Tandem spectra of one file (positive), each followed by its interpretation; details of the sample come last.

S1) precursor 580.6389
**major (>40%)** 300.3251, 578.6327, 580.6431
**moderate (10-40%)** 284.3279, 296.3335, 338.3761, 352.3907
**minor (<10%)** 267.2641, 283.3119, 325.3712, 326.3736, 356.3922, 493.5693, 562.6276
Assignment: Tentative composition C39H82NO+. A better scan would help confirm this. Elutes at 670 s.

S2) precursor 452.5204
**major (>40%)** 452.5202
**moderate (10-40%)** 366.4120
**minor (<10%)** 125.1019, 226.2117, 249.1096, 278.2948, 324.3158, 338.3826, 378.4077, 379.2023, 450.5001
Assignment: Tentative composition C31H66N+. A better scan would help confirm this. Elutes at 672 s.

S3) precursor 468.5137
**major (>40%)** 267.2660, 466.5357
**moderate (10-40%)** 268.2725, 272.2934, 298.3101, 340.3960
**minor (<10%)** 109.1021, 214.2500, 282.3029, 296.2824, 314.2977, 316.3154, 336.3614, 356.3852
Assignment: Tentative composition C31H66NO+. A better scan would help confirm this. Much of the strong signal is not assigned to this ion. Elutes at 673 s.

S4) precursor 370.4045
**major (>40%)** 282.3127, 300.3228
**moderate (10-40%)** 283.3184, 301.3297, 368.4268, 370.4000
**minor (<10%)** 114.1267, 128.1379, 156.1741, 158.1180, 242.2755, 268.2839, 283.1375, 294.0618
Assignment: Tentative composition C24H52NO+. A better scan would help confirm this. Much of the strong signal is not assigned to this ion. Elutes at 677 s.

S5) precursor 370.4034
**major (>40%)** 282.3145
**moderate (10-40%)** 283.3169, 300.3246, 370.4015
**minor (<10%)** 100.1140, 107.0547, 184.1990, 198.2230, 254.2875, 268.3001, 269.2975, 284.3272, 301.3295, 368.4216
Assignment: Tentative composition C24H52NO+. A better scan would help confirm this. Elutes at 678 s.

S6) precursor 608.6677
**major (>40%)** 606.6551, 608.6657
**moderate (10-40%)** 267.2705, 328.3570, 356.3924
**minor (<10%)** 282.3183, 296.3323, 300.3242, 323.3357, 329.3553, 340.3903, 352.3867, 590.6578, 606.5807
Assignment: Candidate ion formulas, none certain: C41H86NO+ 0.62. Top candidate: [M+H]+ of C41H85NO. If C41H86NO+: assigned ions: 328.3570 C21H46NO+, 296.3323 C20H42N+, 267.2705 C18H35O+. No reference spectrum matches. Elutes at 678 s.

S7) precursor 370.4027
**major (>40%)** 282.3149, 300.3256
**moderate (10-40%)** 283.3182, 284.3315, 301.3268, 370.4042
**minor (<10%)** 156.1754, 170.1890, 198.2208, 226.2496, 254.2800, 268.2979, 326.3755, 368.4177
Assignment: Tentative composition C24H52NO+. A better scan would help confirm this. Elutes at 679 s.

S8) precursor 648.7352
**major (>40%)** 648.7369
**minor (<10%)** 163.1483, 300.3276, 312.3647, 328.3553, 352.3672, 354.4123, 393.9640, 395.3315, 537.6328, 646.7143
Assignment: Tentative composition C45H94N+. A better scan would help confirm this. Elutes at 680 s.

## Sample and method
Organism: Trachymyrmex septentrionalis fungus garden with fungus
Instrument: maXis
Study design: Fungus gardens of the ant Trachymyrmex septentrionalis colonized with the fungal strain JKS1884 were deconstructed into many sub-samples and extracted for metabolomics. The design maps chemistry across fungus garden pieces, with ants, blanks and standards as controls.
Extract: dichloromethane-methanol 2:1
Material: fungus garden
Strain: JKS1884
Method: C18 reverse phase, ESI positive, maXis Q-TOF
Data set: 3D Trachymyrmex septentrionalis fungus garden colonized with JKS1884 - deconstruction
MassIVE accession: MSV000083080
